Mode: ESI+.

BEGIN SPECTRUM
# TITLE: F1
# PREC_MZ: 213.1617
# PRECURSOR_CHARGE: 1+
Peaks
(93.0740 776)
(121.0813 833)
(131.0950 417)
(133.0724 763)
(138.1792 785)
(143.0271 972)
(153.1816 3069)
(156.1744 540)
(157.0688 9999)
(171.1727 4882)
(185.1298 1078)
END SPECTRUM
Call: Composition C16H21+; not identified further. A better scan would help confirm this. Some main peaks are unassigned, so the spectrum may be mixed. Retention 65.6 min.

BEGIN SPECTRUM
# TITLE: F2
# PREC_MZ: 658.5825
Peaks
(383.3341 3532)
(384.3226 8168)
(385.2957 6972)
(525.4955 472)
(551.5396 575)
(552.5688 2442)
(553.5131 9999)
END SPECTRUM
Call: Tentative formulas, best first: C41H76N3O3+ 0.47. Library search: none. Retention 64.2 min.

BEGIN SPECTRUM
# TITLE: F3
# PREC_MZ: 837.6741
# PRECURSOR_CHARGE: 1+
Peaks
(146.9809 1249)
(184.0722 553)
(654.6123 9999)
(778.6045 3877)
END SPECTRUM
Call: Probably SM 42:1;O2, C47H95N2O6P, as [M+Na]+. Confidence 0.83. Retention 63.8 min.
Assigned peaks: 146.9809: C2H5NaO4P+; 778.6045: C44H86NNaO6P+ (C3H9N lost)

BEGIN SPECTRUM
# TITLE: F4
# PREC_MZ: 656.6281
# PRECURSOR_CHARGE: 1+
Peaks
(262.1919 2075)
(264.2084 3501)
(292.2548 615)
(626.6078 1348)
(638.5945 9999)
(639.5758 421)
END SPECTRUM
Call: Tentatively the lipid Cer 44:3;O2 (C44H83NO3, [M+H-H2O]+). A better scan would help confirm this. Confidence 0.63. Retention 63.6 min.
Assigned peaks: 262.1919: C17H26O2+•; 638.5945: C44H78O2+•

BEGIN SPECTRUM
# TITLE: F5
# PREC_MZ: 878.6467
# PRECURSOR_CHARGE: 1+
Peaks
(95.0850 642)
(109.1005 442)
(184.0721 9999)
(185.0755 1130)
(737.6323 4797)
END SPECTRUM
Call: Tentative composition C51H91NO8P+. The selected precursor is its M+2 isotope peak. Confidence 0.63. Retention 63.7 min.

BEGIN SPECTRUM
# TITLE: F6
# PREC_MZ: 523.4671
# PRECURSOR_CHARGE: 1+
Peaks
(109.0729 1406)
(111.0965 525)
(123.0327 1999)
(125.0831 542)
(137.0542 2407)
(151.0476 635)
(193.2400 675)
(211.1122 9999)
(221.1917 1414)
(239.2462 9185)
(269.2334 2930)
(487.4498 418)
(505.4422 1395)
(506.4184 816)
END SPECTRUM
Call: Composition C33H63O4+; not identified further. A better scan would help confirm this. Retention 64.1 min.

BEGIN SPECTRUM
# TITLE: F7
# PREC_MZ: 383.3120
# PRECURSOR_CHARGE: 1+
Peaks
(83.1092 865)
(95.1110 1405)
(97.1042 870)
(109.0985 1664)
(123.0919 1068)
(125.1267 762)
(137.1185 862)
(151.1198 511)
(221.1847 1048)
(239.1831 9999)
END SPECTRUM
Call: Composition C23H43O4+; not identified further. A better scan would help confirm this. Some main peaks are unassigned, so the spectrum may be mixed. Retention 63.0 min.

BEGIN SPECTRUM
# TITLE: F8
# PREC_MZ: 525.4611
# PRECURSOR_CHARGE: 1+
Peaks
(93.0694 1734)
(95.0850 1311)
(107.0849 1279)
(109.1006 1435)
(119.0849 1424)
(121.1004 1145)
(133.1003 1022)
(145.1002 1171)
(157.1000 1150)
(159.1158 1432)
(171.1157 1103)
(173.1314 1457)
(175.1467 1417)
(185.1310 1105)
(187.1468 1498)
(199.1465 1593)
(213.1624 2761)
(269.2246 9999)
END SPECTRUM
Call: Tentatively VAE 16:0, CCCCCCCCCCCCCCCC(=O)OCC=C(C)C=CC=C(C)C=CC1=C(C)CCCC1(C)C or a related isomer (C36H60O2, [M+H]+). Confidence 0.60. Retention 65.6 min.
Ranked candidates for C36H60O2 [M+H]+: VAE 16:0, CCCCCCCCCCCCCCCC(=O)OCC=C(C)C=CC=C(C)C=CC1=C(C)CCCC1(C)C 60%; C=CC(C)=CC=CC(C)=CC=C1C(C)CC(OC(=O)CCCCCCCCCCCCCCC)CC1(C)C (in silico) 5%; CC=C(C)C=CC=C(C)C=CC1=C(C)CCC(OC(=O)CCCCCCCCCCCCCCC)C1(C)C 3%; other 32%
Assigned peaks: 93.0694: C7H9+; 95.0850: C7H11+; 107.0849: C8H11+; 109.1006: C8H13+; 119.0849: C9H11+; 121.1004: C9H13+; 133.1003: C10H13+; 145.1002: C11H13+; 157.1000: C12H13+; 159.1158: C12H15+; 171.1157: C13H15+; 173.1314: C13H17+; 175.1467: C13H19+; 185.1310: C14H17+; 187.1468: C14H19+; 199.1465: C15H19+; 213.1624: C16H21+; 269.2246: C20H29+

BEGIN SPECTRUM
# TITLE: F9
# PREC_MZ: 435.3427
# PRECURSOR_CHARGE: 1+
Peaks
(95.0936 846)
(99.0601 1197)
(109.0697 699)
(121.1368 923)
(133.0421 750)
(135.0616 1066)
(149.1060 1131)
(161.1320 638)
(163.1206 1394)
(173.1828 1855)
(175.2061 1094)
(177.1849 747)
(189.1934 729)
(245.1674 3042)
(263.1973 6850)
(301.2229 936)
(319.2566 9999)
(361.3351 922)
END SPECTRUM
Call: Composition C27H47O4+; not identified further. A better scan would help confirm this. Some main peaks are unassigned, so the spectrum may be mixed. Retention 64.6 min.

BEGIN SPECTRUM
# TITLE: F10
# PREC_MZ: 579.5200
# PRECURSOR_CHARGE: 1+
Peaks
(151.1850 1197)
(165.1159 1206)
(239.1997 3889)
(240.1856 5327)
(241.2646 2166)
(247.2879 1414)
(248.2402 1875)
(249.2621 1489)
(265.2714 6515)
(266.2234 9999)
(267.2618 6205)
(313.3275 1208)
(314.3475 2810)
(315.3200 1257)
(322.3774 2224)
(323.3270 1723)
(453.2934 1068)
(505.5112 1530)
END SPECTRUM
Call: Tentative composition C37H69O4+. The selected precursor is its M+2 isotope peak. Retention 64.4 min.

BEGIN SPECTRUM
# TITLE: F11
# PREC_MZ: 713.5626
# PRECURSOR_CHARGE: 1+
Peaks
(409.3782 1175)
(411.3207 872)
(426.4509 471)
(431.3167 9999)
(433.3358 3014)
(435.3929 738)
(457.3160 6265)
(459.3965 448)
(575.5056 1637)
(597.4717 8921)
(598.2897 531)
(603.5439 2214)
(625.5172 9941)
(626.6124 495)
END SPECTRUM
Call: Composition C43H78NaO6+; not identified further. A better scan would help confirm this. Retention 64.6 min.

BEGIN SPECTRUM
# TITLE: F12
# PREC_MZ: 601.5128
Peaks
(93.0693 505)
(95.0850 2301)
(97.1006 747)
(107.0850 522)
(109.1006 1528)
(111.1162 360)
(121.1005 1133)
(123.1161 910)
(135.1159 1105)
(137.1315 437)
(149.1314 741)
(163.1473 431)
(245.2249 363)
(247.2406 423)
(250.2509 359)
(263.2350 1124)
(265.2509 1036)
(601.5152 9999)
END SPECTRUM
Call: Likely formula C39H70O5 ([M+H-H2O]+, ion C39H69O4+). Confidence 0.85. Retention 64.8 min.
Assigned peaks: 93.0693: C7H9+; 95.0850: C7H11+; 97.1006: C7H13+; 107.0850: C8H11+; 109.1006: C8H13+; 111.1162: C8H15+; 121.1005: C9H13+; 123.1161: C9H15+; 135.1159: C10H15+; 137.1315: C10H17+; 149.1314: C11H17+; 163.1473: C12H19+; 245.2249: C18H29+; 247.2406: C18H31+; 263.2350: C18H31O+; 265.2509: C18H33O+; 601.5152: C39H69O4+ (precursor)

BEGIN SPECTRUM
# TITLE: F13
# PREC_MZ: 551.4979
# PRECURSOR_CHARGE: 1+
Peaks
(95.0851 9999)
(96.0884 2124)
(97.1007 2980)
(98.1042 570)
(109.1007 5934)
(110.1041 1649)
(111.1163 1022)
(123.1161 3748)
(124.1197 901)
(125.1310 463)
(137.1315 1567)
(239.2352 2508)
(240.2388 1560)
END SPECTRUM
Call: Composition C35H67O4+; not identified further. Confidence 1.00. Retention 64.2 min.
Assigned peaks: 95.0851: C7H11+; 97.1007: C7H13+; 109.1007: C8H13+; 111.1163: C8H15+; 123.1161: C9H15+; 125.1310: C9H17+; 137.1315: C10H17+; 239.2352: C16H31O+

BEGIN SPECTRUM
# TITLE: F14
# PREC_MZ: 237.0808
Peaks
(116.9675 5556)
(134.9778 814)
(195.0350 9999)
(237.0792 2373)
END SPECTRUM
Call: Reads as calcium adduct ion (CaC8H21O3S+). Confidence 0.93. Retention 65.0 min.

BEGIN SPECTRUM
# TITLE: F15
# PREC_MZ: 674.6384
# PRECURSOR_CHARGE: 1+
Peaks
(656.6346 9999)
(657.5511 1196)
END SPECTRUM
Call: Tentative composition C44H84NO3+. A better scan would help confirm this. Retention 63.6 min.

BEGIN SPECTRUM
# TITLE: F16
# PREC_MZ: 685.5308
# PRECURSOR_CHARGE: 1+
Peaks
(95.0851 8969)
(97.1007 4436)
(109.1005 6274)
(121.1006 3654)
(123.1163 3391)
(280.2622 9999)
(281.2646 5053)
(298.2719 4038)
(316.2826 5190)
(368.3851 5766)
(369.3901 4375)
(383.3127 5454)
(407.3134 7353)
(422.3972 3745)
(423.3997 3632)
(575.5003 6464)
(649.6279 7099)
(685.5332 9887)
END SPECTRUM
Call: Tentative composition C41H74NaO6+. A better scan would help confirm this. Confidence 0.72. Retention 62.9 min.
Assigned peaks: 95.0851: C7H11+; 97.1007: C7H13+; 109.1005: C8H13+; 121.1006: C9H13+; 123.1163: C9H15+; 407.3134: C25H43O4+; 685.5332: C41H74NaO6+ (precursor)

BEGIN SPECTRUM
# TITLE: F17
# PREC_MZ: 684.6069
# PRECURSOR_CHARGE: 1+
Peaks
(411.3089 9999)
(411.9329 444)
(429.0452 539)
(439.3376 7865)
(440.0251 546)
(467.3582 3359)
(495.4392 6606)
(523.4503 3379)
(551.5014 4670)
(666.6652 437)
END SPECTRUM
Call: Tentative composition C41H82NO6+. Some main peaks are unassigned, so the spectrum may be mixed. Retention 65.4 min.

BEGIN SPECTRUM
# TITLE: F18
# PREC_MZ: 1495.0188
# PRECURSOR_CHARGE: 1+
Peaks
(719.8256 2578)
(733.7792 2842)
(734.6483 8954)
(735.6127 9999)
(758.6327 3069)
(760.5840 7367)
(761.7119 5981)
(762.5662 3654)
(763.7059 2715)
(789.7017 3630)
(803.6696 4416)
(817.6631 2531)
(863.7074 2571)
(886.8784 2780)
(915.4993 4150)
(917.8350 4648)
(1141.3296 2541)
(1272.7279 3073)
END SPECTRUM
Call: Tentative composition C83H150NO17P2+. A better scan would help confirm this. Some main peaks are unassigned, so the spectrum may be mixed. Retention 64.5 min.

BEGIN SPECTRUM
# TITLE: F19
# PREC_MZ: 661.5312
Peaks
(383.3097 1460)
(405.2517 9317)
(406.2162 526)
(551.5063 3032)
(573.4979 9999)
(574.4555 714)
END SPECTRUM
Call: Composition C39H74NaO6+; not identified further. A better scan would help confirm this. Retention 64.3 min.

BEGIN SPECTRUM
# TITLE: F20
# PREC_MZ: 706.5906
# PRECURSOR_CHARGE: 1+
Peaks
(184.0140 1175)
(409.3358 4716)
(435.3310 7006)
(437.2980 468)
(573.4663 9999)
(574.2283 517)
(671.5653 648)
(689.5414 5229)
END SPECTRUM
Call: Composition C43H80NO6+; not identified further. A better scan would help confirm this. Some main peaks are unassigned, so the spectrum may be mixed. Retention 62.9 min.

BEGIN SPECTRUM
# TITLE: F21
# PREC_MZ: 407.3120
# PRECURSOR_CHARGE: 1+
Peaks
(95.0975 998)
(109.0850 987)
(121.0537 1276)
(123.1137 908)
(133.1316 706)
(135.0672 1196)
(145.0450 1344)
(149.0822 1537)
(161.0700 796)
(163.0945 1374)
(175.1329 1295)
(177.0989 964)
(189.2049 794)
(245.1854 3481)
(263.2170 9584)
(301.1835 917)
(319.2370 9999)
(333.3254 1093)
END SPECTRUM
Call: Composition C25H43O4+; not identified further. A better scan would help confirm this. Some main peaks are unassigned, so the spectrum may be mixed. Retention 62.9 min.

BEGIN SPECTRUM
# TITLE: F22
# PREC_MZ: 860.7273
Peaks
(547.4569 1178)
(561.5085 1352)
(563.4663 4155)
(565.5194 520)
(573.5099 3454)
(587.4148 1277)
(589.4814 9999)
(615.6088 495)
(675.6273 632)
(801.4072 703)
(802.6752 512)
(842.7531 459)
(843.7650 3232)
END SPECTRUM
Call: Tentative composition C53H98NO7+. Confidence 0.58. Retention 64.6 min.
Assigned peaks: 547.4569: C34H61NO4+•; 563.4663: C35H63O5+; 573.5099: C37H67NO3+•; 589.4814: C37H65O5+; 675.6273: C44H83O4+

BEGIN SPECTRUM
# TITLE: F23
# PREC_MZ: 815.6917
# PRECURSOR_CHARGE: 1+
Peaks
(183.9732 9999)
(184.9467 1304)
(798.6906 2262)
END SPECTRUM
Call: Tentative composition C47H96N2O6P+. Some main peaks are unassigned, so the spectrum may be mixed. Retention 64.1 min.

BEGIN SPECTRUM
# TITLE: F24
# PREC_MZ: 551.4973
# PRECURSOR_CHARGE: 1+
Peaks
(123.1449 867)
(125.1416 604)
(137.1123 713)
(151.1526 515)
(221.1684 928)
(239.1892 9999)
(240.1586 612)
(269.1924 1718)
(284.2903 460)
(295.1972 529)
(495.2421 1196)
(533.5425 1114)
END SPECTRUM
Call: Composition C35H67O4+; not identified further. A better scan would help confirm this. Retention 65.7 min.

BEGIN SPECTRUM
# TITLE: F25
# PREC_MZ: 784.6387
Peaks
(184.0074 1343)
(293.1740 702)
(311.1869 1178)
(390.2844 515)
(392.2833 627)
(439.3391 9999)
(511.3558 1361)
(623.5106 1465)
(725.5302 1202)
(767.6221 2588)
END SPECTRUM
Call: Tentative composition C49H86NO6+. Confidence 0.80. Retention 65.4 min.
Assigned peaks: 293.1740: C17H25O4+; 311.1869: C20H25NO2+•; 390.2844: C20H40NO6+; 439.3391: C26H47O5+; 623.5106: C37H69NO6+•

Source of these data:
Organism or sample type: Mus musculus
Run details: strain: C57BL/6J; method: LC-MS/MS lipidomics, HSS T3 column, Velos Orbitrap, positive mode; material: lung
Title: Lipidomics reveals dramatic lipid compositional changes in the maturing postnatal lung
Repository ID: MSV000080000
